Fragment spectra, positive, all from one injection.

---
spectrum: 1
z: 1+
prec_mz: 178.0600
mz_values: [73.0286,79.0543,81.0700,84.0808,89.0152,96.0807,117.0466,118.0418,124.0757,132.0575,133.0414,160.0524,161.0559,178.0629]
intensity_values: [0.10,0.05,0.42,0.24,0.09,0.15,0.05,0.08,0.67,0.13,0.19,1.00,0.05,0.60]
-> Fragment formulas: 160.0524 C7H11ClNO+, 124.0757 C7H10NO+, 81.0700 C6H9+. Ion C7H13ClNO2+, likely [M+H]+ of C7H12ClNO2; structure open. Estimated probability 0.90. It comes off at 1.7 min.

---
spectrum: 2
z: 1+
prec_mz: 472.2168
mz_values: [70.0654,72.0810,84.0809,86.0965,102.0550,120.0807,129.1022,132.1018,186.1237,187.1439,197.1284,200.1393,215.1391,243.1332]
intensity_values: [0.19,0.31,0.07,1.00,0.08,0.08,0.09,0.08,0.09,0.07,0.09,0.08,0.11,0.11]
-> By mass alone: 129.1022 C6H13N2O+, 120.0807 C8H10N+, 102.0550 C4H8NO2+, 86.0965 C5H12N+, 84.0809 C5H10N+, 72.0810 C4H10N+, 70.0654 C4H8N+. Commonly read as 86.0965 (leucine or isoleucine immonium), 70.0654 (proline immonium), though other structures fit. It comes off at 1.8 min.

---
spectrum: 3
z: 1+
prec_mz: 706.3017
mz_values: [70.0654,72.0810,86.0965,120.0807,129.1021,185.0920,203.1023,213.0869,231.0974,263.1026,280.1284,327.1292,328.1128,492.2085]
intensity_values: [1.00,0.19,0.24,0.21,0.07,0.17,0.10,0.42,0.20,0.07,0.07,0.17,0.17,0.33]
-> By mass alone: 120.0807 C8H10N+, 86.0965 C5H12N+, 72.0810 C4H10N+, 70.0654 C4H8N+. Commonly read as 120.0807 (phenylalanine immonium), 86.0965 (leucine or isoleucine immonium), 70.0654 (proline immonium), though other structures fit. It comes off at 1.9 min.

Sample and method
Source given for the study: environmental samples
Instrument: Q Exactive
Study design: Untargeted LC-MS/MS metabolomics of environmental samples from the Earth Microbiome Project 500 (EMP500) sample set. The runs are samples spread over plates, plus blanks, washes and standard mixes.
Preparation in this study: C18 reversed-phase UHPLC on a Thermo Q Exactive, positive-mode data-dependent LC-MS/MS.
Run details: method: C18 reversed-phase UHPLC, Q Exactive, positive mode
Title: EMP 500 Metabolomics
